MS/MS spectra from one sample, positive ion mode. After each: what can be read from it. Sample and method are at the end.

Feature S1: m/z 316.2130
99.0454 5
102.0928 12
116.0716 4 C5H10NO2+
149.0616 8
159.0654 19 C7H11O4+
176.0916 15 C7H14NO4+
200.1062 11
216.1229 97 C10H18NO4+
217.1298 11
316.2119 100 C16H30NO5+ precursor
Call: Tentative composition C16H30NO5+. A better scan would help confirm this. Confidence 0.67. RT 0.8 min.
Ranked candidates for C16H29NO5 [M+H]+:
COC(=O)CCC(=O)OCCN1C(C)(C)CC(O)CC1(C)C, p=26%
not listed, p=74%

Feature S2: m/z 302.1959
81.0704 6 C6H9+
102.0917 100 C5H12NO+
103.0949 6
123.1169 28 C9H15+
302.1958 69 C15H28NO5+ precursor
Call: [M+H]+ of C15H27NO5; best candidate, uncertain: CC1(C)CC(OC(=O)CCC(=O)O)CC(C)(C)N1CCO. Confidence 0.66. RT 0.8 min.
Ranked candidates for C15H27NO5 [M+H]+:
CC1(C)CC(OC(=O)CCC(=O)O)CC(C)(C)N1CCO, p=66%
CC1(C)CC(O)CC(C)(C)N1CCOC(=O)CCC(=O)O, p=5%
CCON1C(C)(C)CC(OC(=O)CCC(=O)O)CC1(C)C, p=4%
CC(O)N1C(C)(C)CC(OC(=O)CCC(=O)O)CC1(C)C, p=3%
not listed, p=22%

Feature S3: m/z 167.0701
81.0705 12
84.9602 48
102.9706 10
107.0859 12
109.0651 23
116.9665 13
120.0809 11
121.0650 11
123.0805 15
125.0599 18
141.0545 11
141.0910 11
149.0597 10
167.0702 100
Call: Precursor loses H2O to 149.0597, C2H2O to 125.0599, CH2O2 to 121.0650, C3H2O3 to 81.0705. By mass alone: 125.0599 C7H9O2+, 121.0650 C8H9O+, 109.0651 C7H9O+, 107.0859 C8H11+, 81.0705 C6H9+. RT 0.8 min.

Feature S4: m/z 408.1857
167.0702 100 C9H11O3+
168.0738 12
193.0887 5
211.0966 15 C11H15O4+
229.1072 10 C11H17O5+
Call: [M+NH4]+ of C17H26O10; a weak lead is COc1cc(CC(O)CO)cc(OC)c1OC1OC(CO)C(O)C(O)C1O or something close to it. Confidence 0.53. RT 0.8 min.
Ranked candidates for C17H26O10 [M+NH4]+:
COc1cc(CC(O)CO)cc(OC)c1OC1OC(CO)C(O)C(O)C1O, p=53%
Todatriol glucoside, COc1cc(CC(O)COC2OC(CO)C(O)C(O)C2O)cc(O)c1OC, p=10%
COc1cc(CC(O)COC2OC(CO)C(O)C(O)C2O)cc(OC)c1O, p=6%
not listed, p=31%

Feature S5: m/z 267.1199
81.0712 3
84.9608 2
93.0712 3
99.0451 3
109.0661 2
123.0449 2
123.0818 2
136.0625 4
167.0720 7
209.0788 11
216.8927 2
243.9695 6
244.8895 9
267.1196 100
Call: Tentative composition C12H20NaO5+. A better scan would help confirm this. RT 0.9 min.

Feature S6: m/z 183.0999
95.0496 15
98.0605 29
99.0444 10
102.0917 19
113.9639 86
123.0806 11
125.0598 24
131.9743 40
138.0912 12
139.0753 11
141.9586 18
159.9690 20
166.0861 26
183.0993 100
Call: Composition C6H11N6O+; not identified further. Possibly formed in the source. Some main peaks are unassigned, so the spectrum may be mixed. RT 0.9 min.

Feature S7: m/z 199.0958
93.0703 9 C7H9+
95.0496 46 C6H7O+
99.0444 17 C5H7O2+
109.0650 9 C7H9O+ (C3H6O3 lost)
123.0442 35 C7H7O2+ (C3H8O2 lost)
128.9509 10
135.0804 14
139.0753 22 C8H11O2+ (C2H4O2 lost)
140.0468 100 C7H8O3+•
155.0701 23 C8H11O3+ (C2H4O lost)
163.0753 10 C10H11O2+ (2 H2O lost)
164.0728 8
181.0883 11
199.0979 10 C10H15O4+ precursor
Call: Ion C10H15O4+, likely [M+H]+ of C10H14O4; structure open. A better scan would help confirm this. Confidence 0.79. RT 0.9 min.

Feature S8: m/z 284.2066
89.0602 56 C4H9O2+
133.0860 53 C6H13O3+
134.0895 4
151.0985 4
177.1122 10
195.1229 4 C8H19O5+ (C4H11NO lost)
239.1487 100 C10H23O6+ (C2H7N lost)
240.1523 15
Call: [M+NH4]+ of C12H26O6; best candidate, uncertain: 3,6,9,12,15-Pentaoxaheptadecan-1-ol, CCOCCOCCOCCOCCOCCO. Likely class: Organooxygen compounds. Confidence 0.55. RT 0.9 min.
Ranked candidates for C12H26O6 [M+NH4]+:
3,6,9,12,15-Pentaoxaheptadecan-1-ol, CCOCCOCCOCCOCCOCCO, p=55%
not listed, p=45%

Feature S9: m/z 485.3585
84.0821 6
102.0918 100 C5H12NO+
123.1183 7
128.1086 6
184.1699 27 C11H22NO+ (*C1CC(C)(C)N(CCO)C(C)(C)C1)
302.1964 14 C15H28NO5+ (*OC(=O)CCC(=O)OC1CC(C)(C)N(CCO)C(C)(C)C1)
485.3581 93 C26H49N2O6+ precursor
Call: [M+H]+ of C26H48N2O6, probably CC1(C)CC(OC(=O)CCC(=O)OC2CC(C)(C)N(CCO)C(C)(C)C2)CC(C)(C)N1CCO. Likely class: Piperidines. Confidence 0.72. RT 0.9 min.
Ranked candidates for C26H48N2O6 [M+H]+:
CC1(C)CC(OC(=O)CCC(=O)OC2CC(C)(C)N(CCO)C(C)(C)C2)CC(C)(C)N1CCO, p=72%
CCON1C(C)(C)CC(OC(=O)CCC(=O)OC2CC(C)(C)N(OCC)C(C)(C)C2)CC1(C)C, p=4%
not listed, p=24%

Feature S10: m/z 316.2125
84.0821 5
85.0654 6 C5H9O+
99.0455 4
102.0928 8
115.0406 5
123.1183 5
149.0615 4
159.0674 21 C10H9NO+•
176.0917 20 C7H14NO4+
200.1065 4 C13H14NO+
216.1229 89 C10H18NO4+
217.1260 12
316.2119 100 C16H30NO5+ precursor
Call: Tentative composition C16H30NO5+. A better scan would help confirm this. Confidence 0.70. RT 0.9 min.
Ranked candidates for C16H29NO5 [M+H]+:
COC(=O)CCC(=O)OCCN1C(C)(C)CC(O)CC1(C)C, p=26%
not listed, p=74%

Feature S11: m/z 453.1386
85.0295 6 C4H5O2+
89.0609 5
123.0442 54 C7H7O2+
139.0390 100 C7H7O3+
140.0442 8
147.0439 14 C9H7O2+
165.0546 25 C9H9O3+
207.0678 7
291.0856 26 C15H15O6+
292.0931 5
Call: [M+H]+ of C21H24O11; a weak lead is Catechin 7-O-glucopyranoside, OCC1OC(Oc2cc(O)c3c(c2)OC(c2ccc(O)c(O)c2)C(O)C3)C(O)C(O)C1O or something close to it. Likely class: Flavonoids. Confidence 0.50. RT 0.9 min.
Ranked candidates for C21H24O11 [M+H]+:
Catechin 7-O-glucopyranoside, OCC1OC(Oc2cc(O)c3c(c2)OC(c2ccc(O)c(O)c2)C(O)C3)C(O)C(O)C1O, p=50%
Catechin-5-O-glucoside, OCC1OC(Oc2cc(O)cc3c2CC(O)C(c2ccc(O)c(O)c2)O3)C(O)C(O)C1O, p=17%
Catechin 4'-O-glucopyranoside, OCC1OC(Oc2ccc(C3Oc4cc(O)cc(O)c4CC3O)cc2O)C(O)C(O)C1O, p=7%
Catechin 3'-glucoside, OCC1OC(Oc2cc(C3Oc4cc(O)cc(O)c4CC3O)ccc2O)C(O)C(O)C1O, p=5%
not listed, p=21%

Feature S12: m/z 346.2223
81.0705 5 C6H9+
102.0918 100 C5H12NO+
103.0951 7
123.1170 21 C9H15+
128.1071 4 C7H14NO+
145.0493 7 C6H9O4+
151.0755 11 C9H11O2+
346.2221 62 C17H32NO6+ precursor
Call: Ion C17H32NO6+, likely [M+H]+ of C17H31NO6; structure open. A better scan would help confirm this. Confidence 0.86. RT 0.9 min.
Ranked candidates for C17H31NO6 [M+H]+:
CC1(C)CC(OC(=O)CCC(=O)OCCO)CC(C)(C)N1CCO (in silico), p=13%
CC1(C)CC(OCCOC(=O)CCC(=O)O)CC(C)(C)N1CCO (in silico), p=4%
not listed, p=83%

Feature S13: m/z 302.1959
81.0704 6 C6H9+
102.0917 100 C5H12NO+
103.0949 6
123.1170 27 C9H15+
302.1959 68 C15H28NO5+ precursor
Call: [M+H]+ of C15H27NO5; best candidate, uncertain: CC1(C)CC(OC(=O)CCC(=O)O)CC(C)(C)N1CCO. Confidence 0.66. RT 0.9 min.
Ranked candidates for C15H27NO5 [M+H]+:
CC1(C)CC(OC(=O)CCC(=O)O)CC(C)(C)N1CCO, p=66%
CC1(C)CC(O)CC(C)(C)N1CCOC(=O)CCC(=O)O, p=5%
CCON1C(C)(C)CC(OC(=O)CCC(=O)O)CC1(C)C, p=4%
CC(O)N1C(C)(C)CC(OC(=O)CCC(=O)O)CC1(C)C, p=3%
not listed, p=22%

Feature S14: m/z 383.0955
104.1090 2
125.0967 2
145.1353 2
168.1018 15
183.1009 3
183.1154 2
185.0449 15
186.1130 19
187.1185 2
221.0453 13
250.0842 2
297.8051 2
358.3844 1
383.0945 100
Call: Ion C15H20NaO10+, likely [M+Na]+ of C15H20O10; structure open. RT 1.0 min.

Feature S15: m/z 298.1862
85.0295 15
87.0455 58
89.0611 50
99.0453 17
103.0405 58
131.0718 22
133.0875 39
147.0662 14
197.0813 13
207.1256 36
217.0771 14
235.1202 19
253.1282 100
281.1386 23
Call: Composition C12H28NO7+; not identified further. A better scan would help confirm this. RT 1.0 min.

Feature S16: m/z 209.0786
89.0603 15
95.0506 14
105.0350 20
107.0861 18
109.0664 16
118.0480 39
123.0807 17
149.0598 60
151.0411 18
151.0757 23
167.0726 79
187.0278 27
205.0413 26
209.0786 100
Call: Tentative composition C9H14NaO4+. A better scan would help confirm this. Some main peaks are unassigned, so the spectrum may be mixed. RT 1.0 min.

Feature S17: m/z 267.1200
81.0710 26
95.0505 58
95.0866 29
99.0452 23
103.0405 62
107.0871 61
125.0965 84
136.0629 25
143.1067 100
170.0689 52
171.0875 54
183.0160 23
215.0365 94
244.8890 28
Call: By mass alone: 171.0875 C6H11N4O2+, 143.1067 C8H15O2+. RT 1.0 min.

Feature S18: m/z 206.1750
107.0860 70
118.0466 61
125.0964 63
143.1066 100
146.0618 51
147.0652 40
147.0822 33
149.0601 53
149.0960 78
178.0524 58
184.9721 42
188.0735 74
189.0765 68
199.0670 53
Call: Ion C10H24NO3+, likely [M+NH4]+ of C10H20O3; structure open. Some main peaks are unassigned, so the spectrum may be mixed. RT 1.0 min.

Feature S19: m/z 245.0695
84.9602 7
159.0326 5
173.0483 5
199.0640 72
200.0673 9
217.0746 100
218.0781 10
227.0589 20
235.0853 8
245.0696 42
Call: Reads as metal adduct ion. Confidence 0.85. RT 1.0 min.

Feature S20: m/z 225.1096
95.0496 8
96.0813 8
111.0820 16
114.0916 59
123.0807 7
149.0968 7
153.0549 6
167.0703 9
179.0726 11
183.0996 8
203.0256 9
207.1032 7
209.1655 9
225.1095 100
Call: Tentative composition C10H18NaO4+. A better scan would help confirm this. RT 1.0 min.

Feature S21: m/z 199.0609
95.0496 34 C6H7O+
99.0444 8 C5H7O2+
109.0664 7
123.0443 22 C7H7O2+ (C2H4O3 lost)
139.0771 8
140.0468 100 C7H8O3+•
141.0527 7
153.0909 9
155.0702 31 C8H11O3+ (CO2 lost)
164.0727 12
171.0854 28
181.0523 8
181.0856 7
199.0635 14
Call: [M+H]+ of C9H10O5; a weak lead is Syringic acid, COc1cc(C(=O)O)cc(OC)c1O or something close to it. Likely class: Benzene and substituted derivatives. Confidence 0.53. RT 1.0 min.
Ranked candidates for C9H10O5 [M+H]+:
Syringic acid, COc1cc(C(=O)O)cc(OC)c1O, p=34%
3-Hydroxy-4,5-dimethoxybenzoic acid, COc1cc(C(=O)O)cc(O)c1OC, p=16%
not listed, p=50%

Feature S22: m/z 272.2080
100.1125 17 C6H14N+
113.0712 47 C5H9N2O+
114.0915 5 C6H12NO+
117.1402 19
130.0975 100 C5H12N3O+
131.1011 7
143.1197 8
156.0768 18 C6H10N3O2+
171.0853 6
227.1755 10
272.2083 35 C12H26N5O2+ precursor
Call: Tentative composition C12H26N5O2+. Confidence 0.65. RT 1.0 min.

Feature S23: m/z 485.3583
102.0917 100 C5H12NO+
103.0963 5
123.1172 9 C9H15+
128.1071 8 C7H14NO+
184.1696 26 C11H22NO+ (*C1CC(C)(C)N(CCO)C(C)(C)C1)
185.1755 5
202.1100 5
302.2013 14
385.2762 5
485.3583 91 C26H49N2O6+ precursor
Call: [M+H]+ of C26H48N2O6, probably CC1(C)CC(OC(=O)CCC(=O)OC2CC(C)(C)N(CCO)C(C)(C)C2)CC(C)(C)N1CCO. Likely class: Piperidines. Confidence 0.71. RT 1.0 min.
Ranked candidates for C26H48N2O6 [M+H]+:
CC1(C)CC(OC(=O)CCC(=O)OC2CC(C)(C)N(CCO)C(C)(C)C2)CC(C)(C)N1CCO, p=71%
CCON1C(C)(C)CC(OC(=O)CCC(=O)OC2CC(C)(C)N(OCC)C(C)(C)C2)CC1(C)C, p=4%
not listed, p=25%

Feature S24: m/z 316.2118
84.0811 4 C5H10N+
85.0654 6 C5H9O+
99.0444 5 C5H7O2+
102.0916 6 C5H12NO+
115.0392 6 C5H7O3+
123.1171 4 C9H15+
159.0652 22 C7H11O4+
176.0917 22 C7H14NO4+
216.1230 91 C10H18NO4+
217.1265 13
316.2115 100 C16H30NO5+ precursor
Call: [M+H]+ of C16H29NO5; best candidate, uncertain: COC(=O)CCC(=O)OCCN1C(C)(C)CC(O)CC1(C)C. Confidence 0.65. RT 1.0 min.
Ranked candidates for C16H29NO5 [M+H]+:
COC(=O)CCC(=O)OCCN1C(C)(C)CC(O)CC1(C)C, p=65%
C=C(CC(=O)OC)OOCCN1C(C)(C)CC(O)CC1(C)C, p=6%
COC(=O)CCC(=O)OCCN1C(C)(C)CCC(O)C1(C)C, p=3%
not listed, p=26%

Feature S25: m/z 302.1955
81.0705 7 C6H9+
102.0918 100 C5H12NO+
103.0962 6
123.0443 14 C7H7O2+
123.1170 27 C9H15+
124.1205 5
137.0598 10 C8H9O2+
139.0391 7 C7H7O3+
147.0460 7
151.0390 30 C8H7O3+
165.0570 6
181.0522 6
193.0500 4
302.1958 83 C15H28NO5+ precursor
Call: [M+H]+ of C15H27NO5, probably CC1(C)CC(OC(=O)CCC(=O)O)CC(C)(C)N1CCO. Confidence 0.71. RT 1.0 min.
Ranked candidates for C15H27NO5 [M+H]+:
CC1(C)CC(OC(=O)CCC(=O)O)CC(C)(C)N1CCO, p=71%
not listed, p=29%

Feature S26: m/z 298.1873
87.0447 41 C4H7O2+
89.0602 35 C4H9O2+
95.0502 10 C6H7O+
99.0456 20
100.0770 9
103.0404 30
114.0916 100
123.0434 9 C7H7O2+
133.0878 34
207.1259 27 C12H17NO2+•
216.0570 10
235.1214 12
253.1282 56 C10H21O7+ (C2H7N lost)
281.1424 23
Call: Tentative composition C12H28NO7+. A better scan would help confirm this. Confidence 0.70. RT 1.1 min.

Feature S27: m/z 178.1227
81.0713 5
91.0557 15
105.0715 5
118.0479 4
119.0494 53 C8H7O+ (C3H9N lost)
120.0542 4
136.0754 4 C8H10NO+ (C3H6 lost)
137.0598 5
147.0441 11
151.0769 4
161.0598 5
172.9529 5
174.9854 6
178.1225 100 C11H16NO+ precursor
Call: Composition C11H16NO+; not identified further. A better scan would help confirm this. Confidence 0.97. RT 1.1 min.

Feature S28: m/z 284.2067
87.0455 5
89.0602 58 C4H9O2+
133.0860 49 C6H13O3+
151.0985 4
177.1121 9
239.1487 100 C10H23O6+ (C2H7N lost)
240.1521 12
Call: [M+NH4]+ of C12H26O6; best candidate, uncertain: 3,6,9,12,15-Pentaoxaheptadecan-1-ol, CCOCCOCCOCCOCCOCCO. Likely class: Organooxygen compounds. Confidence 0.55. RT 1.1 min.
Ranked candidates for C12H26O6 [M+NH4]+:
3,6,9,12,15-Pentaoxaheptadecan-1-ol, CCOCCOCCOCCOCCOCCO, p=55%
not listed, p=45%

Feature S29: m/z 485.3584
84.0813 6 C5H10N+ tetrahydropyridinium (piperidine type)
102.0918 100 C5H12NO+
103.0965 6
123.1186 7
128.1071 7 C7H14NO+
184.1723 28
302.1956 15 C15H28NO5+ (*OC(=O)CCC(=O)OC1CC(C)(C)N(CCO)C(C)(C)C1)
385.2700 5 C20H37N2O5+
485.3581 100 C26H49N2O6+ precursor
Call: [M+H]+ of C26H48N2O6, probably CC1(C)CC(OC(=O)CCC(=O)OC2CC(C)(C)N(CCO)C(C)(C)C2)CC(C)(C)N1CCO. Confidence 0.72. RT 1.1 min.
Ranked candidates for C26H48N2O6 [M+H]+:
CC1(C)CC(OC(=O)CCC(=O)OC2CC(C)(C)N(CCO)C(C)(C)C2)CC(C)(C)N1CCO, p=72%
CCON1C(C)(C)CC(OC(=O)CCC(=O)OC2CC(C)(C)N(OCC)C(C)(C)C2)CC1(C)C, p=4%
not listed, p=24%

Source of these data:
Source given for the study: environmental samples
Acquired on: Q Exactive
Study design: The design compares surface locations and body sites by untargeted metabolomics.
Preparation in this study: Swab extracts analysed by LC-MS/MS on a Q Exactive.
Material: car surface swab
Area: Driver
Study: MS Human habitat Group 3
